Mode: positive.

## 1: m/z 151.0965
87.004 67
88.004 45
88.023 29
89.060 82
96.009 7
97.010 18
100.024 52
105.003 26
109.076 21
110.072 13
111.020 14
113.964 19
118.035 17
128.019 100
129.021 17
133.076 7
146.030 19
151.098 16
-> Composition C6H15O4+; not identified further. Much of the strong signal is not assigned to this ion. Observed at 3.8 min.

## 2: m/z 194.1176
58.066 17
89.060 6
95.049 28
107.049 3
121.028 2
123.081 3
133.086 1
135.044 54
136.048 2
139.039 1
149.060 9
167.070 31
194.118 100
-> Ion C11H16NO2+, likely [M+H]+ of C11H15NO2; structure open. (p = 0.73). Observed at 3.9 min.
Fragment ions: m/z 58.066 C3H8N+ | m/z 95.049 C6H7O+ loss of C5H9NO | m/z 107.049 C7H7O+ loss of C4H9NO | m/z 123.081 C8H11O+ loss of C3H5NO | m/z 135.044 C8H7O2+ loss of C3H9N | m/z 149.060 C9H9O2+ loss of C2H7N | m/z 194.118 precursor

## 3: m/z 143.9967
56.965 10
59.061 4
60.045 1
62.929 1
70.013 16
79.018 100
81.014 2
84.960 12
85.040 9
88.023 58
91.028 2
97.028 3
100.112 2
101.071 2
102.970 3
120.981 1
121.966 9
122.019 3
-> Low-mass fragments fit 79.018 C5H3O+. Observed at 3.9 min.

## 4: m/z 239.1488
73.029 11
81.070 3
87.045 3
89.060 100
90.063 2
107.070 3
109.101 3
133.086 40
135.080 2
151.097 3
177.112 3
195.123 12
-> [M+H]+ of C10H22O6, probably pentaethylene glycol, OCCOCCOCCOCCOCCO. Class: Organooxygen compounds. (p = 0.87). Observed at 3.8 min.
Fragment ions: m/z 73.029 C3H5O2+ | m/z 89.060 C4H9O2+ (*CCOCCO) | m/z 133.086 C6H13O3+ (*CCOCCOCCO) | m/z 195.123 C8H19O5+ loss of C2H4O
Possible structures for C10H22O6 [M+H]+ (probability): pentaethylene glycol, OCCOCCOCCOCCOCCO (0.87) | something else (0.13)

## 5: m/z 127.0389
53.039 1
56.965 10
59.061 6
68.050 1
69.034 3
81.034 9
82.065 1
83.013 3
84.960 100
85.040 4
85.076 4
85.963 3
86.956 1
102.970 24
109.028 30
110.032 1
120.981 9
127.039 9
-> Ion formula probably C6H7O3+. Much of the strong signal is not assigned to this ion. Observed at 4.0 min.

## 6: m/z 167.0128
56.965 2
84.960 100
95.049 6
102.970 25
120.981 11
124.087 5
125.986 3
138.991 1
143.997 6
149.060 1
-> Probably not a sample metabolite as such: calcium adduct ion, CaC5H7N2O2+. (p = 0.89). Observed at 3.9 min.

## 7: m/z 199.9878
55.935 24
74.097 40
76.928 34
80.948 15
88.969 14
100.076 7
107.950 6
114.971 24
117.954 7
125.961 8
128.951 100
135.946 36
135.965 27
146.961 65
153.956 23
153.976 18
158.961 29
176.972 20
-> Likely inorganic or metal-containing ion. (p = 0.80). Observed at 3.8 min.

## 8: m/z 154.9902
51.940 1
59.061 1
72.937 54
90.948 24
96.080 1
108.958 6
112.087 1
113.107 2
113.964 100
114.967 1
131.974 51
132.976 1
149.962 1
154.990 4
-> Likely inorganic or metal-containing ion. (p = 0.80). Observed at 3.9 min.

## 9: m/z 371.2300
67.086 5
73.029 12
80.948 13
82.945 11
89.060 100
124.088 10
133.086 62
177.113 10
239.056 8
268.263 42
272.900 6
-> Likely Octaethylene glycol, OCCOCCOCCOCCOCCOCCOCCOCCO or a close isomer (C16H34O9, [M+H]+). (p = 0.73). Observed at 3.8 min.
Fragment ions: m/z 73.029 C3H5O2+ | m/z 89.060 C4H9O2+ | m/z 133.086 C6H13O3+ | m/z 177.113 C8H17O4+
Possible structures for C16H34O9 [M+H]+ (probability): Octaethylene glycol, OCCOCCOCCOCCOCCOCCOCCOCCO (0.44) | something else (0.56)

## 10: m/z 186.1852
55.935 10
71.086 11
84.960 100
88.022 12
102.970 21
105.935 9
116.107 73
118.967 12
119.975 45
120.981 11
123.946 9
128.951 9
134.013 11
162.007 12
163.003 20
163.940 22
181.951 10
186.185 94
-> Ion C11H24NO+, likely [M+H]+ of C11H23NO; structure open. Much of the strong signal is not assigned to this ion. Observed at 3.9 min.

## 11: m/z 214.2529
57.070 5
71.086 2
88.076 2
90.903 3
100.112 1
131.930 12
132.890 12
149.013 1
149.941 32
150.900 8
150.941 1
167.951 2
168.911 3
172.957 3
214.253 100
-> Ion formula probably C14H32N+. Observed at 3.9 min.

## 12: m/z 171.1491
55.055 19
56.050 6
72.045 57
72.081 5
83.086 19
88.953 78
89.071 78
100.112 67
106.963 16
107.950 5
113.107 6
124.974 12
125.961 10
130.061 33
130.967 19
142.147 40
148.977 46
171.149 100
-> Ion C9H19N2O+, likely [M+H]+ of C9H18N2O; structure open. (p = 0.90). Observed at 3.9 min.
Fragment ions: m/z 55.055 C4H7+ | m/z 56.050 C3H6N+ | m/z 72.045 C3H6NO+ loss of C6H13N | m/z 72.081 C4H10N+ loss of C5H9NO | m/z 83.086 C6H11+ loss of C3H8N2O | m/z 89.071 C3H9N2O+ loss of C6H10 | m/z 100.112 C6H14N+ loss of C3H5NO | m/z 113.107 C6H13N2+ loss of C3H6O | m/z 171.149 precursor
Possible structures for C9H18N2O [M+H]+ (probability): 3-Cyclohexyl-1,1-dimethylurea, CN(C)C(=O)NC1CCCCC1 (0.33) | 1-Cyclohexyl-3-ethylurea, CCNC(=O)NC1CCCCC1 (0.04) | something else (0.63)

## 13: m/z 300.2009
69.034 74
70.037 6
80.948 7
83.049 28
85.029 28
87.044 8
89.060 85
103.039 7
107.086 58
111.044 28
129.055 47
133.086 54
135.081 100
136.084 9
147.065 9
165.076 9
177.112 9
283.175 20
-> Ion formula probably C12H30NO7+. A better scan would help confirm this. (p = 0.79). Observed at 3.8 min.
Fragment ions: m/z 69.034 C4H5O+ | m/z 83.049 C5H7O+ | m/z 85.029 C4H5O2+ | m/z 87.044 C4H7O2+ | m/z 89.060 C4H9O2+ | m/z 103.039 C4H7O3+ | m/z 107.086 C8H11+ | m/z 111.044 C6H7O2+ | m/z 129.055 C6H9O3+ | m/z 133.086 C6H13O3+ | m/z 135.081 C9H11O+ | m/z 147.065 C6H11O4+ | m/z 165.076 C6H13O5+ | m/z 283.175 C12H27O7+ loss of NH3
Possible structures for C12H26O7 [M+NH4]+ (probability): Hexaethylene glycol, OCCOCCOCCOCCOCCOCCO (0.18) | something else (0.82)

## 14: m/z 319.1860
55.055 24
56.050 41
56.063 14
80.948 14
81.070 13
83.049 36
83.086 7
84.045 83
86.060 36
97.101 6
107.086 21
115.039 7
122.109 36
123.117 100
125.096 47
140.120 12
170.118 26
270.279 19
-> Low-mass fragments fit 123.117 C9H15+, 115.039 C5H7O3+, 107.086 C8H11+, 97.101 C7H13+, 86.060 C4H8NO+, 84.045 C4H6NO+, 83.086 C6H11+, 81.070 C6H9+, 56.050 C3H6N+, 55.055 C4H7+. Commonly read as 84.045 (glutamate or glutamine fragment), though other structures fit. Tentative formulas, best first: C14H27N2O6+ (score 0.30, explains 89%). Observed at 3.9 min.

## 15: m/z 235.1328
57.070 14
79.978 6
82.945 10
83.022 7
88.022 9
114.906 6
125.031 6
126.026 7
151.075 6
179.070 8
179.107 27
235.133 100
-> Ion formula probably C14H19O3+. (p = 0.82). Observed at 3.8 min.
Fragment ions: m/z 57.070 C4H9+ | m/z 151.075 C9H11O2+ loss of C5H8O | m/z 179.070 C10H11O3+ loss of C4H8 | m/z 179.107 C11H15O2+ loss of C3H4O | m/z 235.133 precursor
Possible structures for C14H18O3 [M+H]+ (probability): (4-propanoylphenyl) 2,2-dimethylpropanoate, CCC(=O)c1ccc(OC(=O)C(C)(C)C)cc1 (0.14) | something else (0.86)

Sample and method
Source given for the study: environmental samples
Mass spectrometer: Q Exactive
Preparation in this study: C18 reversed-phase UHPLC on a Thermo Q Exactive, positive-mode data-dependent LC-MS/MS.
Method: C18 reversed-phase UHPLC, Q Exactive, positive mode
Title: EMP 500 Metabolomics
